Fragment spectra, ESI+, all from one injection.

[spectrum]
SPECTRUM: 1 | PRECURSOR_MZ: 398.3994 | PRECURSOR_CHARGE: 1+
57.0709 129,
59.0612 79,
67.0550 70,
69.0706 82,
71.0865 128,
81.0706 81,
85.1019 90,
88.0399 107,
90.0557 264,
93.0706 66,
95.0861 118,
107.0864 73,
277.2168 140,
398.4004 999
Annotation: Ion C25H52NO2+, likely [M+H]+ of C25H51NO2; structure open. A better scan would help confirm this. Retention 813 s.
Peak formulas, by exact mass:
398.4004 C25H52NO2+ (precursor)
107.0864 C8H11+
95.0861 C7H11+
93.0706 C7H9+
90.0557 C3H8NO2+
88.0399 C3H6NO2+
85.1019 C6H13+
81.0706 C6H9+
71.0865 C5H11+
69.0706 C5H9+
67.0550 C5H7+
57.0709 C4H9+

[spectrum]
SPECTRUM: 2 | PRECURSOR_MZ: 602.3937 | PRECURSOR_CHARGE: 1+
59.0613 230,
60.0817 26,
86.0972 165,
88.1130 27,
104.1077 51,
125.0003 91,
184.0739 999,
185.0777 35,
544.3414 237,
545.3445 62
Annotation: By mass alone: 104.1077 C5H14NO+, 86.0972 C5H12N+, 59.0613 C2H7N2+. Retention 180 s.

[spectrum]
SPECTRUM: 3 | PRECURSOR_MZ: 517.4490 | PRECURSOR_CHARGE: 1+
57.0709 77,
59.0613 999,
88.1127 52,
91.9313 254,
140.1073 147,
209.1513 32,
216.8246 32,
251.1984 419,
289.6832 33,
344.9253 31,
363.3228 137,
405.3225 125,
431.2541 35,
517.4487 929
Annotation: By mass alone: 88.1127 C5H14N+, 59.0613 C2H7N2+, 57.0709 C4H9+. Retention 455 s.

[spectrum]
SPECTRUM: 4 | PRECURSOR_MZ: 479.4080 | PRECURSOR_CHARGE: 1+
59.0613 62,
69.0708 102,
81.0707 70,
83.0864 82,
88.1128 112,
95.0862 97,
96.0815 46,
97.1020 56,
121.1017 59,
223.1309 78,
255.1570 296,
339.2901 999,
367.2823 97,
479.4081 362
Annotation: By mass alone: 121.1017 C9H13+, 97.1020 C7H13+, 95.0862 C7H11+, 88.1128 C5H14N+, 83.0864 C6H11+, 81.0707 C6H9+, 69.0708 C5H9+, 59.0613 C2H7N2+. Retention 241 s.

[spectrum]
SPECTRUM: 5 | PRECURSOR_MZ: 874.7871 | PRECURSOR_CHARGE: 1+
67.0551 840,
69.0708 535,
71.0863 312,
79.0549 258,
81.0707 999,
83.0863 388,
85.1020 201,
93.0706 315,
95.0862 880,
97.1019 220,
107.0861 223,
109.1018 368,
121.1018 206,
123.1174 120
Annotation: Tentative composition C55H104NO6+. Retention 1110 s.
Peak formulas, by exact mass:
123.1174 C9H15+
121.1018 C9H13+
109.1018 C8H13+
107.0861 C8H11+
97.1019 C7H13+
95.0862 C7H11+
93.0706 C7H9+
85.1020 C6H13+
83.0863 C6H11+
81.0707 C6H9+
79.0549 C6H7+
71.0863 C5H11+
69.0708 C5H9+
67.0551 C5H7+

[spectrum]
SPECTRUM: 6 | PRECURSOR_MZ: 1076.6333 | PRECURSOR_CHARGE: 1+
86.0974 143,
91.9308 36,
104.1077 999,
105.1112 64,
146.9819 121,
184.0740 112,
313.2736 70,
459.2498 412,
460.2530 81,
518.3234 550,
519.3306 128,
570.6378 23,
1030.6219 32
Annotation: By mass alone: 104.1077 C5H14NO+, 86.0974 C5H12N+. Retention 234 s.

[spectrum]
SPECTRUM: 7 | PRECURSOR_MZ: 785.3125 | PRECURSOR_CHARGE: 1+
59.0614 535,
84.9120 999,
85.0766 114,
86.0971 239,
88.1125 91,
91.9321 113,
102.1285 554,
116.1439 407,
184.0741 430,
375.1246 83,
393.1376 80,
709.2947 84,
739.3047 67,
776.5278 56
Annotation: By mass alone: 116.1439 C7H18N+, 102.1285 C6H16N+, 88.1125 C5H14N+, 86.0971 C5H12N+, 85.0766 C4H9N2+, 59.0614 C2H7N2+. Retention 281 s.

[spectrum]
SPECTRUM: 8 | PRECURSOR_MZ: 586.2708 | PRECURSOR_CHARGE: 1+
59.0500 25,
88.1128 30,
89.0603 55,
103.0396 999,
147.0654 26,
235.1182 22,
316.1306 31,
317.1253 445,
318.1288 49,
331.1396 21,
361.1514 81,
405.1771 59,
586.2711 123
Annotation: By mass alone: 103.0396 C4H7O3+, 89.0603 C4H9O2+. Retention 263 s.

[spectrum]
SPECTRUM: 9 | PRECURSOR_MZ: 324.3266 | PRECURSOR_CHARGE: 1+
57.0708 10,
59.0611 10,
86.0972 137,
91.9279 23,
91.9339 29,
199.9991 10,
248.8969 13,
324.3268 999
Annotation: [M+H]+ of C21H41NO; a weak lead is 1-piperidin-1-ylhexadecan-1-one, CCCCCCCCCCCCCCCC(=O)N1CCCCC1 or something close to it. Retention 467 s.
Candidates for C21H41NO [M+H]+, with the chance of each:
46% 1-piperidin-1-ylhexadecan-1-one, CCCCCCCCCCCCCCCC(=O)N1CCCCC1
54% other
Peak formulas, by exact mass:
324.3268 C21H42NO+ (precursor)
86.0972 C5H12N+
57.0708 C4H9+

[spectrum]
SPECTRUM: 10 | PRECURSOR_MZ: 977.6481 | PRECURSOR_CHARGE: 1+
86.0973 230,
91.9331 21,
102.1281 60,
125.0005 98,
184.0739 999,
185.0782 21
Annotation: By mass alone: 102.1281 C6H16N+, 86.0973 C5H12N+. Retention 482 s.

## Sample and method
Source: Homo sapiens
Instrument: Q-Exactive
Preparation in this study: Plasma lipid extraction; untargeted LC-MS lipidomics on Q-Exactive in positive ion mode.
Material: plasma
Method: positive mode LC-MS, Q-Exactive
Clinical group: early-stage lung cancer
Dataset: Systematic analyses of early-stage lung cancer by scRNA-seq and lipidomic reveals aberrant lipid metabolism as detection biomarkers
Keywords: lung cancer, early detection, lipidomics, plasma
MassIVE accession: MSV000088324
